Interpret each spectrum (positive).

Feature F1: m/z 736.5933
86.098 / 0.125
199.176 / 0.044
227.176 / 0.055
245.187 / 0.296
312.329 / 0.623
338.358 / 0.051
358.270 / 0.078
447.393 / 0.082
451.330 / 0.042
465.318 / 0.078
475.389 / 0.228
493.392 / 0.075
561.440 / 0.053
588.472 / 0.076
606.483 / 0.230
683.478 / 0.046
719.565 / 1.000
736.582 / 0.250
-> Neutral losses: NH3 to 719.565. By mass alone: 86.098 C5H12N+. Formula: undetermined. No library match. Observed at 9.8 min.

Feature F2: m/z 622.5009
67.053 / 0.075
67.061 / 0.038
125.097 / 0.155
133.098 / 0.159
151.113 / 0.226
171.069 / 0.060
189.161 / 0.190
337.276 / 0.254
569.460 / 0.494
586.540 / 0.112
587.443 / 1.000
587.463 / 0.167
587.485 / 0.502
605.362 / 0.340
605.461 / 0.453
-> Best ion formula, uncertain: C37H68NO6+. This scan alone may not settle the call. Observed at 9.7 min.

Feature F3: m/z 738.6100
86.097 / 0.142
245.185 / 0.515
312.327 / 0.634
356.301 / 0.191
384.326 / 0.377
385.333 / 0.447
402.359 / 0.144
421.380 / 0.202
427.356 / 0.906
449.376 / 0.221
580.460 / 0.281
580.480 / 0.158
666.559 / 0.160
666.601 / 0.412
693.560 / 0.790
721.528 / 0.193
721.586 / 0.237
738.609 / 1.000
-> Neutral losses: NH3 to 721.586. By mass alone: 86.097 C5H12N+. Often a marker: 86.097 (leucine or isoleucine immonium); isomers are possible. Formula: undetermined. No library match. Observed at 9.9 min.

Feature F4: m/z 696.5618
86.098 / 0.178 C5H12N+
132.104 / 0.033
185.167 / 0.033
213.160 / 0.034
227.179 / 0.063 C17H23+
231.170 / 0.364 C11H23N2O3+
344.257 / 0.084
421.379 / 0.198 C26H49N2O2+
449.370 / 0.356
466.405 / 0.040
467.382 / 0.101
548.434 / 0.042
566.451 / 0.216
580.470 / 0.136 C33H62N3O5+ (loss of C5H12N2O)
651.524 / 0.058
660.563 / 0.060
678.599 / 0.048
679.533 / 1.000 C38H71N4O6+ (loss of NH3)
-> Ion C38H74N5O6+, likely [M+NH4]+ of C38H70N4O6; structure open. Observed at 9.8 min.

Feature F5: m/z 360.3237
69.075 / 0.053
70.066 / 0.018 C4H8N+
79.053 / 0.038 C6H7+
81.071 / 0.038 C6H9+
83.088 / 0.038
88.074 / 0.007
93.069 / 0.027
94.066 / 0.072 C6H8N+
95.086 / 0.072 C7H11+
97.101 / 0.021 C7H13+
100.079 / 0.021
114.093 / 0.015 C6H12NO+
276.229 / 0.128 C16H31NNaO+ (loss of C6H12)
276.246 / 0.094
318.277 / 0.164 C19H37NNaO+ (loss of C3H6)
360.325 / 1.000 C22H43NNaO+ precursor
-> Tentatively the lipid FA 22:1 amide (C22H43NO, [M+Na]+). Another ion of the same compound would help confirm this. Observed at 9.8 min.

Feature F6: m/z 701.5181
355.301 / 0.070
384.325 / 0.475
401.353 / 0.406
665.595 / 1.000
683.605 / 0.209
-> Ion formula C38H70N4NaO6+; adduct and structure open. Another ion of the same compound would help confirm this. Observed at 9.8 min.

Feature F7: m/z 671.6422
312.326 / 0.572 C20H42NO+
334.317 / 0.067
360.324 / 1.000
-> Best ion formula, uncertain: C42H84N2NaO2+. Observed at 9.8 min.
Candidates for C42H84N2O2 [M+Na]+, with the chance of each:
  N-[1-(icosanoylamino)ethyl]icosanamide, CCCCCCCCCCCCCCCCCCCC(=O)NC(C)NC(=O)CCCCCCCCCCCCCCCCCCC 46%
  not listed 54%

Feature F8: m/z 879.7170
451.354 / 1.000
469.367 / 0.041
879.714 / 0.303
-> Best ion formula, uncertain: C58H96NaO4+. Likely class: Steroids and steroid derivatives. Observed at 9.8 min.

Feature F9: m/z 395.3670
81.071 / 0.304 C6H9+
83.086 / 0.148 C6H11+
91.055 / 0.229 C7H7+
95.086 / 0.300 C7H11+
105.072 / 0.178
107.087 / 0.144 C8H11+
109.101 / 0.220 C8H13+
121.065 / 0.755
121.099 / 0.212
133.099 / 0.174
135.118 / 0.188 C10H15+
145.101 / 0.231 C11H13+
147.116 / 0.187 C11H15+
159.116 / 0.218 C12H15+
173.132 / 0.124 C13H17+
187.146 / 0.139 C14H19+
199.151 / 0.155
395.368 / 1.000 C29H47+ precursor
-> Ion C29H47+, likely [M+H-2H2O]+ of C29H50O2; structure open. Likely class: Steroids and steroid derivatives. This scan alone may not settle the call. Observed at 9.8 min.

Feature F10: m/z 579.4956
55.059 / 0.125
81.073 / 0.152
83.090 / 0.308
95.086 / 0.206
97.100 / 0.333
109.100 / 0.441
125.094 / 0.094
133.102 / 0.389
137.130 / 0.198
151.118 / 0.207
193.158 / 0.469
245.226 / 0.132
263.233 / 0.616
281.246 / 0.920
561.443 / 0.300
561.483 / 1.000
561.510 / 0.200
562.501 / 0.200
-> Neutral losses: H2O to 561.483. By mass alone: 97.100 C7H13+, 95.086 C7H11+. Tentative formulas, best first: C34H68NaO5+ (score 0.14, explains 69%). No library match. Observed at 9.7 min.

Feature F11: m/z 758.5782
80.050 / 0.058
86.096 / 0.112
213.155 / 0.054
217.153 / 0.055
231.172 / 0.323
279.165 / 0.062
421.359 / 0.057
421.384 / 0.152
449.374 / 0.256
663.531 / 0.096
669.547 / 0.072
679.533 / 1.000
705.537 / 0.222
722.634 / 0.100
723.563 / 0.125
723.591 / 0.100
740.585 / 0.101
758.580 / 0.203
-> By mass alone: 86.096 C5H12N+, 80.050 C5H6N+. Formula: undetermined. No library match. Observed at 9.8 min.

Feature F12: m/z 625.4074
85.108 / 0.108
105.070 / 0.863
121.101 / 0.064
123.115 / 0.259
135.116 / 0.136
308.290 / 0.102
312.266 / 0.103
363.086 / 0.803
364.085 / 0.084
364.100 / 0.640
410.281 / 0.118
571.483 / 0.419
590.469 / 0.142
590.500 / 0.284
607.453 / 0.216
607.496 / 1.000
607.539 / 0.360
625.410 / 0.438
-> By mass alone: 105.070 C8H9+. Formula: undetermined. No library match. Observed at 9.7 min.

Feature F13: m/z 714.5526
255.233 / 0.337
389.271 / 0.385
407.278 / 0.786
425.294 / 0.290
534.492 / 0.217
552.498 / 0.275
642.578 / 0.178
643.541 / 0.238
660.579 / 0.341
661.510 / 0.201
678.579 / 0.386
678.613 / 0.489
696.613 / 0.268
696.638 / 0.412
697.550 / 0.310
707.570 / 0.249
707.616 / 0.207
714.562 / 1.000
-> Neutral losses: HCl to 678.579, C6H10O5 to 552.498, C6H12O6 to 534.492. Formula: undetermined. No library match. Observed at 9.7 min.

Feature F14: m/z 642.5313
81.073 / 0.054
149.133 / 0.073 C11H17+
159.115 / 0.060
227.132 / 0.042
269.176 / 0.332 C15H25O4+
277.215 / 0.049 C18H29O2+
295.226 / 0.055 C18H31O3+
312.320 / 0.194
313.273 / 0.732 C19H37O3+
351.252 / 0.045 C21H35O4+
369.266 / 0.057 C21H37O5+
507.402 / 1.000
563.454 / 0.071
589.483 / 0.091 C37H65O5+ (loss of 2 H2O + NH3)
606.542 / 0.049
607.490 / 0.230 C37H67O6+ (loss of H2O + NH3)
625.414 / 0.060
625.451 / 0.050
-> Best ion formula, uncertain: C37H72NO7+. This scan alone may not settle the call. Observed at 9.8 min.
Candidates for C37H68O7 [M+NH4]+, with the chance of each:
  Squamoxinone, CCCCCCCCCCCCC(O)C1CCC(C(O)CCCCCC(O)CCCCCCC2CC(CC(C)=O)C(=O)O2)O1 6%
  Annomontacin, CCCCCCCCCCCCC(O)C1CCC(C(O)CCCCCCC(O)CCCCCC(O)CC2=CC(C)OC2=O)O1 4%
  Rollinecin a, CCCCCCCCCCCCC(O)C1CCC(C(O)CCC(O)CCCCCCCCCC(O)CC2=CC(C)OC2=O)O1 4%
  not listed 86%

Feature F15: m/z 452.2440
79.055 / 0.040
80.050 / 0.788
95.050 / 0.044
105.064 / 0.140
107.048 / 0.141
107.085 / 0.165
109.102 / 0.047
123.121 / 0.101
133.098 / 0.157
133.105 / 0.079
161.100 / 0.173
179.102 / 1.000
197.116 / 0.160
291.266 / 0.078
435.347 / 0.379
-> By mass alone: 105.064 C3H9N2O2+, 80.050 C5H6N+. Formula: undetermined. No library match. Observed at 9.7 min.

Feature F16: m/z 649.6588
303.305 / 0.059 C22H39+
312.325 / 1.000 C20H42NO+
321.314 / 0.104 C22H41O+
338.341 / 0.502 C22H44NO+
-> Best ion formula, uncertain: C42H85N2O2+. Observed at 9.8 min.

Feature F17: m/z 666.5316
293.211 / 0.419 C18H29O3+
313.266 / 0.063
339.288 / 0.222 C21H39O3+
364.353 / 0.055
367.251 / 0.153 C21H35O5+
382.386 / 0.122
383.405 / 0.100
384.401 / 0.135
385.326 / 0.048
401.341 / 0.071 C27H45O2+
402.346 / 0.107
443.352 / 0.113
613.506 / 0.166 C36H69O7+ (loss of C3H3N)
631.488 / 1.000 C39H67O6+ (loss of H2O + NH3)
631.529 / 0.124
648.578 / 0.052
648.642 / 0.638
666.539 / 0.058
-> Ion C39H72NO7+, likely [M+NH4]+ of C39H68O7; structure open. Likely class: Glycerolipids. Observed at 9.8 min.

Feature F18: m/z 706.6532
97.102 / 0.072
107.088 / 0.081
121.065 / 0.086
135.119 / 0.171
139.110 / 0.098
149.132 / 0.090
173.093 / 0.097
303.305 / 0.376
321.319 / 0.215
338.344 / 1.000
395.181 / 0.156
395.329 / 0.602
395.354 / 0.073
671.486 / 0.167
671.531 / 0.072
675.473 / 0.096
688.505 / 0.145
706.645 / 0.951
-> By mass alone: 149.132 C11H17+, 97.102 C7H13+. Formula: undetermined. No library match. Observed at 9.8 min.

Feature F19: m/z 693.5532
86.097 / 0.326 C5H12N+
199.183 / 0.137
200.163 / 0.050
227.175 / 0.084 C12H23N2O2+
231.177 / 0.052
245.185 / 0.514 C12H25N2O3+
336.287 / 0.069
358.269 / 0.098 C18H36N3O4+
386.350 / 0.125
421.377 / 0.272
427.286 / 0.054
449.371 / 0.406
467.387 / 0.133 C27H51N2O4+
562.478 / 0.053
580.463 / 0.318 C33H62N3O5+ (loss of C6H11NO)
665.559 / 0.096 C38H73N4O5+ (loss of CO)
675.539 / 0.058 C39H71N4O5+ (loss of H2O)
693.546 / 1.000 C39H73N4O6+ precursor
-> Best ion formula, uncertain: C39H73N4O6+. Observed at 9.9 min.

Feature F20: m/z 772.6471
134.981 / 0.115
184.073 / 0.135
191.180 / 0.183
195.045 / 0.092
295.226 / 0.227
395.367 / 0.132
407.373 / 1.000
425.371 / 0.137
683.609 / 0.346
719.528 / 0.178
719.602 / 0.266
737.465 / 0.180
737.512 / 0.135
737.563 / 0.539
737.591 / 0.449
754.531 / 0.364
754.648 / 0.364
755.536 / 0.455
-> Best ion formula, uncertain: C48H86NO6+. Observed at 9.7 min.

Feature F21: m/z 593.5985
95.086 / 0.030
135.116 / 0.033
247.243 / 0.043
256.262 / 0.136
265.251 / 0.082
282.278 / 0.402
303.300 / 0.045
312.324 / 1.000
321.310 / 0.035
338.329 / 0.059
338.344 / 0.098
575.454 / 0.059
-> Tentative formulas, best first: C38H77N2O2+ (score 0.56, explains 86%). If right, neutral C38H76N2O2, [M+H]+. Assuming C38H77N2O2+: fragment formulas: 338.344 C22H44NO+, 312.324 C20H42NO+, 303.300 C17H39N2O2+, 282.278 C18H36NO+, 265.251 C18H33O+, 256.262 C16H34NO+, 247.243 C18H31+. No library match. Observed at 9.8 min.

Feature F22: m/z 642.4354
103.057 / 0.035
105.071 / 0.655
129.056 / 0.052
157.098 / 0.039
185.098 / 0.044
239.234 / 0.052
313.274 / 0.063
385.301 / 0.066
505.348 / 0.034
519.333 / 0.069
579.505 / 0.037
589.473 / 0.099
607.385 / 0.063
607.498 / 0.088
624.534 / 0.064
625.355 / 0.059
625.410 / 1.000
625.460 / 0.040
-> Neutral losses: NH3 to 625.410. By mass alone: 105.071 C8H9+. Formula: undetermined. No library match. Observed at 9.8 min.

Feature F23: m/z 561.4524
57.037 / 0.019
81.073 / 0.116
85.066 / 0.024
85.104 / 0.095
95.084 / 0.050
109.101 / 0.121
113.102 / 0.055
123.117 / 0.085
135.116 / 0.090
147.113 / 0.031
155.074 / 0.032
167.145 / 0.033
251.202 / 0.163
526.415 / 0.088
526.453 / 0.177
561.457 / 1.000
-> Neutral losses: H2O + NH3 to 526.415. By mass alone: 167.145 C11H19O+. Formula: undetermined. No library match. Observed at 9.7 min.

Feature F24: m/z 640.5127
135.118 / 0.047 C10H15+
205.154 / 0.058
227.130 / 0.046
259.257 / 0.066
275.198 / 0.068 C18H27O2+
293.211 / 0.417 C18H29O3+
312.328 / 0.431 C20H42NO+
313.275 / 0.621 C19H37O3+
313.334 / 0.243
367.248 / 0.410 C21H35O5+
605.448 / 0.050
605.486 / 1.000
605.543 / 0.075
622.520 / 0.051
622.552 / 0.076
623.479 / 0.127
624.322 / 0.051
640.513 / 0.129 C37H70NO7+ precursor
-> Best ion formula, uncertain: C37H70NO7+. This scan alone may not settle the call. Observed at 9.8 min.

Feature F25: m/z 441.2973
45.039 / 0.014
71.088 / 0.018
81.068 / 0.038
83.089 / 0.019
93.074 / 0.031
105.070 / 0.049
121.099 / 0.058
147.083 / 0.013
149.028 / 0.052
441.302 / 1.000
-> Ion formula C26H42NaO4+; adduct and structure open. Another ion of the same compound would help confirm this. Observed at 9.7 min.

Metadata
Source given for the study: unidentified soil organisms
MS platform: TripleTOF 5600
Method: positive mode, TripleTOF 5600
Material: soil
Study: Nitrogen deposition soil samples
Tags: untargeted soil metabolomics
